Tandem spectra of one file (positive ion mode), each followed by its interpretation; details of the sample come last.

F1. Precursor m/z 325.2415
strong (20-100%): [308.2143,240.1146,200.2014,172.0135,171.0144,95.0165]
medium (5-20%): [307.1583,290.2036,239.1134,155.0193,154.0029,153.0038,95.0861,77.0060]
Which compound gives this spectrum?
Fragments with one fitting formula: 95.0861 C7H11+. No formula scored well. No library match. Retention time: 15.6 min.

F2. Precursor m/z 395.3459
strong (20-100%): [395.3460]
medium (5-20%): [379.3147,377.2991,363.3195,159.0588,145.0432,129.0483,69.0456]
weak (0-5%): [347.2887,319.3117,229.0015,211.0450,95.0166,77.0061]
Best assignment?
Neutral losses: CH4O to 363.3195. Fragments with one fitting formula: 69.0456 C3H5N2+. No formula scored well. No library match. Retention time: 15.6 min.

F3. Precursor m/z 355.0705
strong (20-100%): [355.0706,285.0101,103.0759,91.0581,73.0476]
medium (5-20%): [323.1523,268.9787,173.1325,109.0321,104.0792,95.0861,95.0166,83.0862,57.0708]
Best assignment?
Fragments with one fitting formula: 103.0759 C5H11O2+, 95.0861 C7H11+, 83.0862 C6H11+. No formula scored well. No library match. Retention time: 15.6 min.

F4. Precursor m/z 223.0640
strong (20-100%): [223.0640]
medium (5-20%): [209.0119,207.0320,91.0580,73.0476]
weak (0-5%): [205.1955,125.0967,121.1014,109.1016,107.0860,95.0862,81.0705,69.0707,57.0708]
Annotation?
Fragments with one fitting formula: 125.0967 C8H13O+, 107.0860 C8H11+, 95.0862 C7H11+, 81.0705 C6H9+, 69.0707 C5H9+, 57.0708 C4H9+. No formula scored well. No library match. Retention time: 15.6 min.

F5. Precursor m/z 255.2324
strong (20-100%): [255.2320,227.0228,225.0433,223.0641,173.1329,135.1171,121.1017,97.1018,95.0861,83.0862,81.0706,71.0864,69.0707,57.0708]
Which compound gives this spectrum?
Composition C16H31O2+; not identified further. Class: Fatty Acyls. Estimated probability 1.00. Retention time: 15.6 min.
Annotated peaks: 57.0708: C4H9+; 69.0707: C5H9+; 71.0864: C5H11+; 81.0706: C6H9+; 83.0862: C6H11+; 95.0861: C7H11+; 97.1018: C7H13+; 121.1017: C9H13+; 135.1171: C10H15+; 255.2320: C16H31O2+ precursor

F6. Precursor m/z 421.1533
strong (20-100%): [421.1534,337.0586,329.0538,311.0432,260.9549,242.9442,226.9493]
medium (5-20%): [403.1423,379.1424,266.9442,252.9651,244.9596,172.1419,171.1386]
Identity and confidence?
Neutral losses: C2H2O to 379.1424. Fragments with one fitting formula: 171.1386 C10H19O2+. No formula scored well. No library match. Retention time: 15.6 min.

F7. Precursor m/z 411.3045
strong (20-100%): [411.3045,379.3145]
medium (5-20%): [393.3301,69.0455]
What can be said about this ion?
Fragments with one fitting formula: 69.0455 C3H5N2+. Tentative formulas, best first: C23H43N2O2S+ 0.14. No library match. Retention time: 15.7 min.

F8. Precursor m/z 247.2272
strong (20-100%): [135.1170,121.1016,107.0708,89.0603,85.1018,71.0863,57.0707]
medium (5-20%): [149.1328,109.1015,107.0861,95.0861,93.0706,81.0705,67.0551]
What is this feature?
Tentatively 2-(2-decoxyethoxy)ethanol, CCCCCCCCCCOCCOCCO or a related isomer (C14H30O3, [M+H]+). Class: Organooxygen compounds. Estimated probability 0.65. Retention time: 15.7 min.
Annotated peaks: 57.0707: C4H9+; 67.0551: C5H7+; 71.0863: C5H11+; 81.0705: C6H9+; 85.1018: C6H13+; 93.0706: C7H9+; 95.0861: C7H11+; 107.0708: C4H11O3+; 107.0861: C8H11+; 109.1015: C8H13+; 121.1016: C9H13+; 135.1170: C10H15+; 149.1328: C11H17+
Possible structures for C14H30O3 [M+H]+ (probability): 2-(2-decoxyethoxy)ethanol, CCCCCCCCCCOCCOCCO: 65%; other: 35%

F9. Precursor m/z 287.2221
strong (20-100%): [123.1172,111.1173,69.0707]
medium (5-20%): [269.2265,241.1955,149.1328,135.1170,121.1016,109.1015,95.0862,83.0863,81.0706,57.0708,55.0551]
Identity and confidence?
[M+H]+ of C16H30O4, probably 2,2,4-Trimethyl-1,3-pentadienol diisobutyrate, CC(C)C(=O)OCC(C)(C)C(OC(=O)C(C)C)C(C)C. Estimated probability 0.78. Retention time: 15.7 min.
Annotated peaks: 55.0551: C4H7+; 57.0708: C4H9+; 69.0707: C5H9+; 81.0706: C6H9+; 83.0863: C6H11+; 95.0862: C7H11+; 109.1015: C8H13+; 111.1173: C8H15+; 121.1016: C9H13+; 123.1172: C9H15+; 135.1170: C10H15+; 149.1328: C11H17+
Possible structures for C16H30O4 [M+H]+ (probability): 2,2,4-Trimethyl-1,3-pentadienol diisobutyrate, CC(C)C(=O)OCC(C)(C)C(OC(=O)C(C)C)C(C)C: 78%; other: 22%

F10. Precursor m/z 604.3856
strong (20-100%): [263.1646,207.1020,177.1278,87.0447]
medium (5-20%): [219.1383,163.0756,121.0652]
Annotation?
[M+NH4]+ of C34H50O8, probably Cc1cc(CCC(=O)OCCOCCOCCOC(=O)CCc2cc(C)c(O)c(C(C)(C)C)c2)cc(C(C)(C)C)c1O. Estimated probability 0.72. Retention time: 15.7 min.
Annotated peaks: 87.0447: C4H7O2+; 121.0652: C8H9O+; 163.0756: C10H11O2+; 177.1278: C12H17O+; 207.1020: C12H15O3+; 219.1383: C14H19O2+; 263.1646: C16H23O3+
Possible structures for C34H50O8 [M+NH4]+ (probability): Cc1cc(CCC(=O)OCCOCCOCCOC(=O)CCc2cc(C)c(O)c(C(C)(C)C)c2)cc(C(C)(C)C)c1O: 72%; other: 28%

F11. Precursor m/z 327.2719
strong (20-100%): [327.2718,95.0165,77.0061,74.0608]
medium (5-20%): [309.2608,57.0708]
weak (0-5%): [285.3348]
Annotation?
Fragments with one fitting formula: 74.0608 C3H8NO+, 57.0708 C4H9+. No formula scored well. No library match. Retention time: 15.7 min.

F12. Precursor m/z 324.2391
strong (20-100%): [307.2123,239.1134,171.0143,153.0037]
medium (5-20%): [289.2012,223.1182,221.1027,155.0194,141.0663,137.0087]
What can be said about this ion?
Neutral losses: NH3 to 307.2123. Fragments with one fitting formula: 141.0663 C6H9N2O2+. No formula scored well. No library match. Retention time: 15.7 min.

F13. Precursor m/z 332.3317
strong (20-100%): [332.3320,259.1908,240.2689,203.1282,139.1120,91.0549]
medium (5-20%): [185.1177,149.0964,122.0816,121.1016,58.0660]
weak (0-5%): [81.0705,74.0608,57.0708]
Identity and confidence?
Composition C23H42N+; not identified further. This scan alone may not settle the call. Retention time: 15.7 min.

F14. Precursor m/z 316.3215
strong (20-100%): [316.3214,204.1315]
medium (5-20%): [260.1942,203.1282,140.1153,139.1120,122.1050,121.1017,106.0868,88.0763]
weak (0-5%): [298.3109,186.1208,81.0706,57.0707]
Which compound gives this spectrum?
Tentative composition C19H42NO2+. Retention time: 15.7 min.

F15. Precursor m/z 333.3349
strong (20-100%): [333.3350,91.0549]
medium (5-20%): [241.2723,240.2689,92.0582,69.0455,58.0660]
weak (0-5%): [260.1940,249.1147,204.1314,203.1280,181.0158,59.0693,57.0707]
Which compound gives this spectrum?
Tentative composition C23H42N+. The selected precursor is its M+1 isotope peak. Estimated probability 0.84. Retention time: 15.8 min.

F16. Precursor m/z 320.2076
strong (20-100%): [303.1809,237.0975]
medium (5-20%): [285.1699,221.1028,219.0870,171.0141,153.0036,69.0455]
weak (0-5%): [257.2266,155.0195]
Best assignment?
Neutral losses: NH3 to 303.1809, H2O + NH3 to 285.1699. Fragments with one fitting formula: 69.0455 C3H5N2+. No formula scored well. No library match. Retention time: 16.0 min.

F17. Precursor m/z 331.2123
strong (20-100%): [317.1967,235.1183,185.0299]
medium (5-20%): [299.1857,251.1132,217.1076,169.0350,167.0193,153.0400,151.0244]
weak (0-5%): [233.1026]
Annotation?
Neutral losses: CH4O to 299.1857. Tentative formulas, best first: C17H31O6+ 0.65. The first would be C17H30O6 as [M+H]+. If C17H31O6+: main product ions: 317.1967 C16H29O6+, 299.1857 C16H27O5+, 235.1183 C10H19O6+, 233.1026 C10H17O6+, 217.1076 C10H17O5+, 153.0400 C4H9O6+, 151.0244 C4H7O6+. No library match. Retention time: 16.0 min.

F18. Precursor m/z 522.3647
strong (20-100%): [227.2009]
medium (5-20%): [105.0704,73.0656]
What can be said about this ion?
Tentative composition C26H52NO9+. Estimated probability 0.61. Retention time: 16.1 min.
Annotated peaks: 73.0656: C4H9O+; 105.0704: C8H9+; 227.2009: C14H27O2+
Possible structures for C26H48O9 [M+NH4]+ (probability): CCCCCCCCCCCC(=O)OCCOCCOCCOCCOC(=O)CCCCC(=O)O: 11%; CCCCCCCCCCCC(CC(=O)OC(CCC)CC(=O)O)OC1OC(C)C(O)C(O)C1O: 3%; other: 86%

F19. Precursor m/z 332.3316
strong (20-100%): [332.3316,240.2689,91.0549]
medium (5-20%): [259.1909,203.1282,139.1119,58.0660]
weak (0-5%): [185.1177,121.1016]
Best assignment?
[M]+ of C23H42N; probably Benzyl-dimethyl-tetradecylammonium, CCCCCCCCCCCCCC[N+](C)(C)Cc1ccccc1 or a near isomer. Estimated probability 0.73. Retention time: 16.1 min.
Annotated peaks: 58.0660: C3H8N+; 91.0549: C7H7+; 121.1016: C9H13+; 240.2689: C16H34N+; 332.3316: C23H42N+ precursor
Possible structures for C23H42N [M]+ (probability): Benzyl-dimethyl-tetradecylammonium, CCCCCCCCCCCCCC[N+](C)(C)Cc1ccccc1: 73%; other: 27%

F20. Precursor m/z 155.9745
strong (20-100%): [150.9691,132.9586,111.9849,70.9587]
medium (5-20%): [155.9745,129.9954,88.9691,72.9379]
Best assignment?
Likely inorganic or metal-containing ion. Estimated probability 0.80. Retention time: 16.2 min.

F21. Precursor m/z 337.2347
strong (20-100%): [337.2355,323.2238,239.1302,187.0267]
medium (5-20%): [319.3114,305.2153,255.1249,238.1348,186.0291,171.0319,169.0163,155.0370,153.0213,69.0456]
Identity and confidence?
Tentative composition C18H34NaO4+. This ion alone may not settle the call. Some main peaks are unassigned, so the spectrum may be mixed. Retention time: 16.2 min.

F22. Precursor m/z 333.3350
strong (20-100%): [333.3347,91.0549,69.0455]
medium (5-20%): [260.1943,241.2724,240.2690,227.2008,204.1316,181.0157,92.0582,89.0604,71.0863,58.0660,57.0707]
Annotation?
Tentative composition C23H42N+. The selected precursor is its M+1 isotope peak. Retention time: 16.2 min.

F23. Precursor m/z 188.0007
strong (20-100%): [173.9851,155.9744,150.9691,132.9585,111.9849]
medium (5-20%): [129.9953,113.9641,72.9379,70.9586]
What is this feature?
Likely inorganic or metal-containing ion. Estimated probability 0.80. Retention time: 16.2 min.

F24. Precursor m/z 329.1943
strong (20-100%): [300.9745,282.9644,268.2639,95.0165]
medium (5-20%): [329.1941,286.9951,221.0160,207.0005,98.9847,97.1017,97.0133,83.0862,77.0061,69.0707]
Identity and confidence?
Tentative composition C13H25N6O4+. This spectrum alone may not be enough to confirm it. Some main peaks are unassigned, so the spectrum may be mixed. Retention time: 16.2 min.

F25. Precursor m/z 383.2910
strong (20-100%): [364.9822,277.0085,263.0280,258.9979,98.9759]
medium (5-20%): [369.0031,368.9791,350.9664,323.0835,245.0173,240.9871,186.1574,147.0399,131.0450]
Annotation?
No formula scored well. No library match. Retention time: 16.2 min.

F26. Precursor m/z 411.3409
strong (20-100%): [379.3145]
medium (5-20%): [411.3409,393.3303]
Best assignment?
Neutral losses: H2O to 393.3303, CH4O to 379.3145. Tentative formulas, best first: C24H47N2OS+ 0.40. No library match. Retention time: 16.3 min.

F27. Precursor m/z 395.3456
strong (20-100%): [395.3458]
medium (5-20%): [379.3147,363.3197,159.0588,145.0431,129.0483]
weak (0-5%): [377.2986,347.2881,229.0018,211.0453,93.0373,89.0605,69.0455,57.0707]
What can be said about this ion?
Neutral losses: CH4O to 363.3197. Fragments with one fitting formula: 89.0605 C4H9O2+, 69.0455 C3H5N2+, 57.0707 C4H9+. No formula scored well. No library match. Retention time: 16.3 min.

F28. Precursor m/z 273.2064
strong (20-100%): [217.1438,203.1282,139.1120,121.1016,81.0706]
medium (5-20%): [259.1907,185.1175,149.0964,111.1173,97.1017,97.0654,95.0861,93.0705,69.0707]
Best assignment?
Tentatively 10-O-butyl 1-O-methyl decanedioate, CCCCOC(=O)CCCCCCCCC(=O)OC or a related isomer (C15H28O4, [M+H]+). Class: Fatty Acyls. Estimated probability 0.52. Retention time: 16.3 min.
Annotated peaks: 69.0707: C5H9+; 81.0706: C6H9+; 93.0705: C7H9+; 95.0861: C7H11+; 97.0654: C6H9O+; 97.1017: C7H13+; 111.1173: C8H15+; 121.1016: C9H13+; 139.1120: C9H15O+; 149.0964: C10H13O+; 185.1175: C10H17O3+; 203.1282: C10H19O4+; 217.1438: C11H21O4+; 259.1907: C14H27O4+
Possible structures for C15H28O4 [M+H]+ (probability): 10-O-butyl 1-O-methyl decanedioate, CCCCOC(=O)CCCCCCCCC(=O)OC: 29%; other: 71%

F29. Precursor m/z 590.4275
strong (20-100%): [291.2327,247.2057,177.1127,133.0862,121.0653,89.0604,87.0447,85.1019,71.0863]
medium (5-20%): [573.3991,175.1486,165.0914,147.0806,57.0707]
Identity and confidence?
Tentatively CCCCCCCCCc1ccc(OCCOCCOCCOCCOCCOCCOCCOCCO)cc1 or a related isomer (C31H56O9, [M+NH4]+). Class: Phenol ethers. Estimated probability 0.52. Retention time: 16.3 min.
Annotated peaks: 57.0707: C4H9+; 71.0863: C5H11+; 85.1019: C6H13+; 87.0447: C4H7O2+; 121.0653: C8H9O+; 147.0806: C10H11O+; 165.0914: C10H13O2+; 175.1486: C13H19+; 291.2327: C19H31O2+
Possible structures for C31H56O9 [M+NH4]+ (probability): CCCCCCCCCc1ccc(OCCOCCOCCOCCOCCOCCOCCOCCO)cc1: 30%; CCCCCCC(C)(C)c1ccc(OCCOCCOCCOCCOCCOCCOCCOCCO)cc1: 20%; other: 50%

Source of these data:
Mass spectrometer: Q Exactive
Run type: blank
Study: Tiny Earth JGI strains Batch 1
Repository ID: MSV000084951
